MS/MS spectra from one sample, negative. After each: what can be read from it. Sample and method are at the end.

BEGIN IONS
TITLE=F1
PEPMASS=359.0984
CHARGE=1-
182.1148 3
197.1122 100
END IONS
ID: The ion is C15H19O10-. This scan alone may not settle the call. Much of the strong signal is not assigned to this ion. tR 33.0 min. CE 35.

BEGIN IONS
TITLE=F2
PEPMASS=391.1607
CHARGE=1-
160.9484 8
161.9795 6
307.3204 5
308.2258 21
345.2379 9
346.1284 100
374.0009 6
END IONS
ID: The ion is C17H27O10-. This scan alone may not settle the call. tR 33.0 min. CE 35.
Fragment ions: 346.1284 = C15H22O9-•

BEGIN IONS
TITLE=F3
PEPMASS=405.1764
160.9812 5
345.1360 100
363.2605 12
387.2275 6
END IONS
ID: Ion formula probably C18H29O10-. This scan alone may not settle the call. Much of the strong signal is not assigned to this ion. tR 33.0 min. CE 35.

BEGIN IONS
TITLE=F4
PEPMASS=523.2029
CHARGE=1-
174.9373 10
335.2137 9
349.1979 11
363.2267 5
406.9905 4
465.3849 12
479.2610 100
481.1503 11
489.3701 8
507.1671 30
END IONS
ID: Ion formula probably C22H35O14-. This scan alone may not settle the call. Much of the strong signal is not assigned to this ion. tR 33.0 min. CE 35.

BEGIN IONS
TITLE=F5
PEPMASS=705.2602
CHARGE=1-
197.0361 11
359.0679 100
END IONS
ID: Ion formula probably C31H45O18-. This scan alone may not settle the call. tR 33.0 min. CE 35.

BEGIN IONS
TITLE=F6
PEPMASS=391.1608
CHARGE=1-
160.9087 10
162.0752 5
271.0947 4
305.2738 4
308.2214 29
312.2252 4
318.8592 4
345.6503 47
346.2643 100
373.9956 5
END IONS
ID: The ion is C17H27O10-. This scan alone may not settle the call. Much of the strong signal is not assigned to this ion. tR 33.0 min. CE 35.

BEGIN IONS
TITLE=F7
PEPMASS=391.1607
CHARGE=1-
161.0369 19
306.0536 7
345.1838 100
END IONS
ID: The ion is C17H27O10-. This scan alone may not settle the call. Much of the strong signal is not assigned to this ion. tR 33.1 min. CE 35.

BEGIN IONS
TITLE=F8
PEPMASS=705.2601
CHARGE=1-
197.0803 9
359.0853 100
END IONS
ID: Ion formula probably C31H45O18-. This scan alone may not settle the call. tR 33.1 min. CE 35.

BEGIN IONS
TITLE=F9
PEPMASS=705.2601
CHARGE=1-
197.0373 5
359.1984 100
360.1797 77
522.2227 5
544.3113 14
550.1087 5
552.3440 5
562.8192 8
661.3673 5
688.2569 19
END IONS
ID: Ion formula probably C31H45O18-. This scan alone may not settle the call. tR 33.1 min. CE 35.

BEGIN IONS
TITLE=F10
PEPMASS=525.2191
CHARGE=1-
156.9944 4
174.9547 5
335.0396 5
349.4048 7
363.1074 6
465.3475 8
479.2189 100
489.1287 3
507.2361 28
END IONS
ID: Ion formula probably C22H37O14-. tR 33.1 min. CE 35.

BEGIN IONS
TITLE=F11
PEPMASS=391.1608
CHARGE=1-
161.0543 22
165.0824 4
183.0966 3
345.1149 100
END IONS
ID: The ion is C17H27O10-. This scan alone may not settle the call. Much of the strong signal is not assigned to this ion. tR 33.1 min. CE 35.

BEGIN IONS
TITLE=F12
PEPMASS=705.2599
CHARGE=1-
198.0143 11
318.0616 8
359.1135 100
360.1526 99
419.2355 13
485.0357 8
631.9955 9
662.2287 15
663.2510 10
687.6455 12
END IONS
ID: Ion formula probably C31H45O18-. This scan alone may not settle the call. tR 33.1 min. CE 35.
Fragment ions: 663.2510 = C29H43O17- (C2H2O lost) | 360.1526 = C27H20O-• | 359.1135 = C19H19O7-

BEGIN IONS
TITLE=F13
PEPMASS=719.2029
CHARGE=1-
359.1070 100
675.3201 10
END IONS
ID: Formula candidates: C43H31N2O9- 0.36. tR 33.1 min. CE 35.

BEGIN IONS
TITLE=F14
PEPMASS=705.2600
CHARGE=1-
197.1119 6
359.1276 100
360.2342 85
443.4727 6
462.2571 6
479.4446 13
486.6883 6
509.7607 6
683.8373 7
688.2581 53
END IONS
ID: Ion formula probably C31H45O18-. This scan alone may not settle the call. tR 33.1 min. CE 35.
Fragment ions: 688.2581 = C31H44O17-• | 359.1276 = C23H19O4-

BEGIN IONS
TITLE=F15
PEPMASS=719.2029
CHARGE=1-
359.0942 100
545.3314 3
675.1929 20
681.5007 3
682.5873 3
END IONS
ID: Formula candidates: C43H31N2O9- 0.39. tR 33.1 min. CE 35.

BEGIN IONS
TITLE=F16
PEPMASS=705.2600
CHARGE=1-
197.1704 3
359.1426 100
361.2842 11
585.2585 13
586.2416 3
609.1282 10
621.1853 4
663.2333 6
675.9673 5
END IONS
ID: Ion formula probably C31H45O18-. This scan alone may not settle the call. tR 33.2 min. CE 35.
Fragment ions: 359.1426 = C27H19O-

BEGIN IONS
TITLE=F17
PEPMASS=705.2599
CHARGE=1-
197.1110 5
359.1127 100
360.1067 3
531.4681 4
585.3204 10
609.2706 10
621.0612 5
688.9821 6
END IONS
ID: Ion formula probably C31H45O18-. This scan alone may not settle the call. tR 33.2 min. CE 35.
Fragment ions: 359.1127 = C19H19O7-

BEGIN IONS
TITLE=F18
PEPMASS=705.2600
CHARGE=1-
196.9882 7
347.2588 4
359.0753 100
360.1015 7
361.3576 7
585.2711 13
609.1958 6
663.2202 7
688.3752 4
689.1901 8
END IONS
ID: Ion formula probably C31H45O18-. This scan alone may not settle the call. tR 33.2 min. CE 35.

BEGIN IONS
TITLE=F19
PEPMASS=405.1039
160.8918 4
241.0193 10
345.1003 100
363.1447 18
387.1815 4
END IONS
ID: Formula candidates: C20H22ClN2O3S- 0.17. The spectrum may be mixed. tR 33.2 min. CE 35.

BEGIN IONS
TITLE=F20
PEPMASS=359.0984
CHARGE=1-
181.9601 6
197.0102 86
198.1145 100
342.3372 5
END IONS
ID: Formula candidates: C9H20N4O9P- 0.13. tR 33.3 min. CE 35.

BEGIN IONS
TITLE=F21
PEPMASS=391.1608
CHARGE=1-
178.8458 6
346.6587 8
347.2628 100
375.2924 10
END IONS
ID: The ion is C17H27O10-. This scan alone may not settle the call. Much of the strong signal is not assigned to this ion. tR 33.3 min. CE 35.

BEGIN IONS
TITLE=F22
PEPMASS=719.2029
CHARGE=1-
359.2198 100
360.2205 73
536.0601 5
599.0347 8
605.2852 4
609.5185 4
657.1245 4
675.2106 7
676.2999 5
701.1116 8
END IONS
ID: Ion formula probably C30H39O20-. This scan alone may not settle the call. tR 33.4 min. CE 35.

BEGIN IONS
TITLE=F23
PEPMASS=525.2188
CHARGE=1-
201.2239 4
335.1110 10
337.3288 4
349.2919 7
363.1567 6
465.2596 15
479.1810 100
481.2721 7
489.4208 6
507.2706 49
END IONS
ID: Ion formula probably C22H37O14-. This scan alone may not settle the call. tR 33.5 min. CE 35.

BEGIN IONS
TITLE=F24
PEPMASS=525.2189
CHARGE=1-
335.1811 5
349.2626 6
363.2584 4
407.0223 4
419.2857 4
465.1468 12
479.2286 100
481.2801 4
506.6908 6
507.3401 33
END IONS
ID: Ion formula probably C22H37O14-. This scan alone may not settle the call. Much of the strong signal is not assigned to this ion. tR 33.5 min. CE 35.

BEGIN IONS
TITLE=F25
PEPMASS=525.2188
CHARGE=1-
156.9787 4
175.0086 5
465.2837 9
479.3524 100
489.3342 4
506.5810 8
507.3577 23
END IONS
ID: Ion formula probably C22H37O14-. This scan alone may not settle the call. Much of the strong signal is not assigned to this ion. tR 33.6 min. CE 35.

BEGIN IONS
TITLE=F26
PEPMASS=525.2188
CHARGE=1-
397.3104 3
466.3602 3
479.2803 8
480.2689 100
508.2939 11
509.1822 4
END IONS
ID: Ion formula probably C22H37O14-. This scan alone may not settle the call. Much of the strong signal is not assigned to this ion. tR 33.7 min. CE 35.

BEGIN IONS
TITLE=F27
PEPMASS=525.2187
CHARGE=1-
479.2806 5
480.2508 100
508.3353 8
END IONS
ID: Ion formula probably C22H37O14-. This scan alone may not settle the call. Much of the strong signal is not assigned to this ion. tR 33.7 min. CE 35.

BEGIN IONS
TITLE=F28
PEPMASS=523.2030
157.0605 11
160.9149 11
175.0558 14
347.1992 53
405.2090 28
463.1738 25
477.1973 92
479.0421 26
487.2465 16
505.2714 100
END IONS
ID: Ion formula probably C22H35O14-. Much of the strong signal is not assigned to this ion. tR 33.8 min. CE 35.

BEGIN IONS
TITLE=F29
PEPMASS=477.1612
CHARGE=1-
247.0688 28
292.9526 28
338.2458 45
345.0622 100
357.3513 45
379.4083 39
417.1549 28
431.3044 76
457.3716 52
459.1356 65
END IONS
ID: Ion formula probably C20H29O13-. Much of the strong signal is not assigned to this ion. tR 34.0 min. CE 35.

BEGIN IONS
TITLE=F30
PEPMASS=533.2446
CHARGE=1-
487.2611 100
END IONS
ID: Formula candidates: C23H41N4O6S2- 0.12. tR 34.0 min. CE 35.

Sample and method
Listed for the study as a whole: Petroselinum crispum, blank sample
Mass spectrometer: LTQ-FT (Thermo Fisher Scientific)
This injection: treatment: greenhouse grown; organism: Petroselinum crispum; cultivar: Paramount; tissue: shoot
Dataset: LC-MS analysis of parsley
Accession: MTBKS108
